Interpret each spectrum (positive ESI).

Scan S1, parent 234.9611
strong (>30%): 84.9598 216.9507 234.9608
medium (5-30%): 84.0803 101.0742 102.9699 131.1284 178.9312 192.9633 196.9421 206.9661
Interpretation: Reads as inorganic or metal-containing ion. Retention 14 s.

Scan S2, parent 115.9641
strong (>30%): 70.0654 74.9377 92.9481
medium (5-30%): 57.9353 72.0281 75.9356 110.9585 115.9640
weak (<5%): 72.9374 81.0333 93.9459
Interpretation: Likely nickel adduct ion: NiC2H4NO+. A better scan would help confirm this. Retention 14 s.

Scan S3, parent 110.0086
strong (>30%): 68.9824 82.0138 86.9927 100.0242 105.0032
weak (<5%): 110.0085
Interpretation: Likely magnesium adduct ion: MgC3H4NO2+. Retention 15 s.

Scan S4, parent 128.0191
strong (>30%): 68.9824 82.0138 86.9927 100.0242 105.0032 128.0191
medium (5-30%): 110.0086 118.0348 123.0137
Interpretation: Likely magnesium adduct ion: MgC3H6NO3+. Retention 15 s.

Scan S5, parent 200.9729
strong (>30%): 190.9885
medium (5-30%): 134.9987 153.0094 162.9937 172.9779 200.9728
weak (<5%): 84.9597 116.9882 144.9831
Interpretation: Likely calcium adduct ion: CaC8H3NO3+. Retention 15 s.

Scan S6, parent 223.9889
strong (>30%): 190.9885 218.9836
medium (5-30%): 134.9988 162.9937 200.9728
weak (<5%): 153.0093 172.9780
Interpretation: Reads as metal adduct ion. Retention 15 s.

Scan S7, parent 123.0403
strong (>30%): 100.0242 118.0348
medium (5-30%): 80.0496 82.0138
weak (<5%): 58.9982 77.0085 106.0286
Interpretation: Likely magnesium adduct ion: MgC4H7N2O+. Retention 16 s.

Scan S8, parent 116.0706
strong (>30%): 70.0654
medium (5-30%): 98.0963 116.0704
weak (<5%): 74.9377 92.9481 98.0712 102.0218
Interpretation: C5H10NO2+; most likely C5H9NO2 as [M+H]+. No structure assigned. Likely class: Carboxylic acids and derivatives. A better scan would help confirm this. Retention 16 s.
Annotated peaks: 70.0654: C4H8N+ (loss of CH2O2) | 116.0704: precursor
Ranked candidates for C5H9NO2 [M+H]+: 29% Proline, O=C(O)C1CCCN1 | 4% Allylglycine, C=CCC(N)C(=O)O | 67% none of these

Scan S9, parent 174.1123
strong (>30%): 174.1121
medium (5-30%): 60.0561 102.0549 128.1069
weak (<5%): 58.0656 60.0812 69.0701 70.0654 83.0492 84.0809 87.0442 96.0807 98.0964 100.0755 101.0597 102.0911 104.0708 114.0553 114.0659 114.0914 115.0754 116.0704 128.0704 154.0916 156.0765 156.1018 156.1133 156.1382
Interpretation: C8H16NO3+; most likely C8H15NO3 as [M+H]+. No structure assigned. Retention 17 s.
Annotated peaks: 58.0656: C3H8N+ | 60.0812: C3H10N+ | 69.0701: C5H9+ | 70.0654: C4H8N+ | 83.0492: C5H7O+ (loss of C3H9NO2) | 84.0809: C5H10N+ (loss of C3H6O3) | 87.0442: C4H7O2+ (loss of C4H9NO) | 96.0807: C6H10N+ (loss of C2H6O3) | 98.0964: C6H12N+ (loss of C2H4O3) | 100.0755: C5H10NO+ (loss of C3H6O2) | 101.0597: C5H9O2+ (loss of C3H7NO) | 102.0549: C4H8NO2+ (loss of C4H8O) | 102.0911: C5H12NO+ (loss of C3H4O2) | 104.0708: C4H10NO2+ (loss of C4H6O) | 114.0553: C5H8NO2+ (loss of C3H8O) | 114.0914: C6H12NO+ (loss of C2H4O2) | 115.0754: C6H11O2+ (loss of C2H5NO) | 116.0704: C5H10NO2+ (loss of C3H6O) | 128.0704: C6H10NO2+ (loss of C2H6O) | 128.1069: C7H14NO+ (loss of CH2O2) | 156.1018: C8H14NO2+ (loss of H2O) | 174.1121: precursor
Ranked candidates for C8H15NO3 [M+H]+: 8% 2-(ethylamino)-4-oxohexanoic acid, CCNC(CC(=O)CC)C(=O)O | 6% CC(=O)CC(C)NC(C)C(=O)O | 86% none of these

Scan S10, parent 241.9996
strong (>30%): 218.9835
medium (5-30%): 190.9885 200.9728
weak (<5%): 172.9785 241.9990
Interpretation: Reads as inorganic or metal-containing ion. Retention 19 s.

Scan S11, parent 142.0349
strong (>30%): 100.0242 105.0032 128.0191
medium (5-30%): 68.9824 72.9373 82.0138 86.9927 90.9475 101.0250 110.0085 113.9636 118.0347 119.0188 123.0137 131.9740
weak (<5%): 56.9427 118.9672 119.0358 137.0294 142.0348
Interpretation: Losses from the precursor: CH4O to 110.0085, C2H2O to 100.0242, C2H4O2 to 82.0138. Retention 19 s.

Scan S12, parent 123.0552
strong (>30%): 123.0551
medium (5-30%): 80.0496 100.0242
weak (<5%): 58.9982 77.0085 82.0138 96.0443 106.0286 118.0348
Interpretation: [M+H]+ of C6H6N2O, probably Nicotinamide, NC(=O)c1cccnc1. Likely class: Pyridines and derivatives. Retention 20 s.
Annotated peaks: 80.0496: C5H6N+ (loss of HNCO) | 96.0443: C5H6NO+ (loss of HCN) | 106.0286: C6H4NO+ (loss of NH3) | 123.0551: precursor
Ranked candidates for C6H6N2O [M+H]+: 90% Nicotinamide, NC(=O)c1cccnc1 | 4% Isonicotinamide, NC(=O)c1ccncc1 | 6% none of these

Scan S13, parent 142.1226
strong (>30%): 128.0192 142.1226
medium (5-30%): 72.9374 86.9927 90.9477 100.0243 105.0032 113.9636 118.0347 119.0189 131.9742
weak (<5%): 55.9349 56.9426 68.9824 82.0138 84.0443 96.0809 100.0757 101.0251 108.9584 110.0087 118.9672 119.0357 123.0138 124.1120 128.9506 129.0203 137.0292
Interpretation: Composition C8H16NO+; not identified further. A better scan would help confirm this. Retention 21 s.

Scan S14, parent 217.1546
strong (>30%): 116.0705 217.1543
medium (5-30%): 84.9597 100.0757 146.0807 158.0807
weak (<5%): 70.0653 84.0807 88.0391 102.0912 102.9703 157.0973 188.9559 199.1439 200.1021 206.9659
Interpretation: [M+H]+ of C10H20N2O3; best candidate, uncertain: Lys-C4:0, CCCC(=O)NC(CCCCN)C(=O)O. Likely class: Carboxylic acids and derivatives. A better scan would help confirm this. Retention 21 s.
Annotated peaks: 84.0807: C5H10N+ | 88.0391: C3H6NO2+ | 100.0757: C5H10NO+ | 116.0705: C5H10NO2+ | 146.0807: C6H12NO3+ (loss of C4H9N) | 158.0807: C7H12NO3+ (loss of C3H9N) | 217.1543: precursor
Ranked candidates for C10H20N2O3 [M+H]+: 52% Lys-C4:0, CCCC(=O)NC(CCCCN)C(=O)O | 4% C4:0 N-Acyl Lysine, CCCC(=O)NCCCCC(N)C(=O)O | 44% none of these

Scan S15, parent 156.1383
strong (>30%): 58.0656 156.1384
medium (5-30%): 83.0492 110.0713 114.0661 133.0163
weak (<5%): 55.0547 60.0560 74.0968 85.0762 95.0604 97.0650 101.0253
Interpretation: [M+H]+ of C9H17NO; best candidate, uncertain: Triacetonamine, CC1(C)CC(=O)CC(C)(C)N1. Retention 21 s.
Annotated peaks: 58.0656: C3H8N+ (loss of C6H10O) | 83.0492: C5H7O+ (loss of C4H11N) | 156.1384: precursor
Ranked candidates for C9H17NO [M+H]+: 66% Triacetonamine, CC1(C)CC(=O)CC(C)(C)N1 | 34% none of these

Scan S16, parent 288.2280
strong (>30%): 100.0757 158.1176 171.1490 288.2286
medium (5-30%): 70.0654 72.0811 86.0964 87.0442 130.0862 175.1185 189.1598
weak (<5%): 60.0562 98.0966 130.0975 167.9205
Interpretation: Ion formula probably C14H30N3O3+. This ion alone may not settle the call. Retention 22 s.
Annotated peaks: 70.0654: C4H8N+ | 72.0811: C4H10N+ | 86.0964: C5H12N+ | 87.0442: C4H7O2+ | 98.0966: C6H12N+ | 100.0757: C5H10NO+ | 130.0862: C6H12NO2+ | 158.1176: C8H16NO2+ | 171.1490: C9H19N2O+ | 189.1598: C9H21N2O2+ (loss of C5H9NO) | 288.2286: precursor

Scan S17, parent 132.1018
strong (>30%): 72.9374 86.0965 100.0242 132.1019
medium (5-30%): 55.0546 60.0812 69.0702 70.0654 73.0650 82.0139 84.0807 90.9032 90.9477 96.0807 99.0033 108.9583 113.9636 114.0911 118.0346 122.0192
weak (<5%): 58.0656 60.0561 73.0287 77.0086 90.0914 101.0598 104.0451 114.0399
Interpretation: C6H14NO2+; most likely C6H13NO2 as [M+H]+. No structure assigned. Retention 22 s.

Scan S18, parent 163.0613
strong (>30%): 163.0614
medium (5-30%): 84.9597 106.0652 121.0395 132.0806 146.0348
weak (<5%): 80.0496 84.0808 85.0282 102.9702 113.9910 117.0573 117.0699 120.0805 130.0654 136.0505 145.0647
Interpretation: C7H7N4O+; most likely C7H6N4O as [M+H]+. No structure assigned. A better scan would help confirm this. Retention 22 s.
Annotated peaks: 80.0496: C5H6N+ (loss of C2HN3O) | 121.0395: C6H5N2O+ (loss of CH2N2) | 136.0505: C6H6N3O+ (loss of HCN) | 146.0348: C7H4N3O+ (loss of NH3) | 163.0614: precursor

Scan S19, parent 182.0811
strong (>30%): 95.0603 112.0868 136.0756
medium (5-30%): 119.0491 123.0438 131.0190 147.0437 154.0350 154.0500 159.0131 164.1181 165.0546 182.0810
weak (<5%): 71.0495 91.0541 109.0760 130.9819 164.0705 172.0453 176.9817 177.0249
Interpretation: Composition C9H12NO3+; not identified further. Retention 23 s.

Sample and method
Source given for the study: environmental samples
Instrument: Q Exactive
Method: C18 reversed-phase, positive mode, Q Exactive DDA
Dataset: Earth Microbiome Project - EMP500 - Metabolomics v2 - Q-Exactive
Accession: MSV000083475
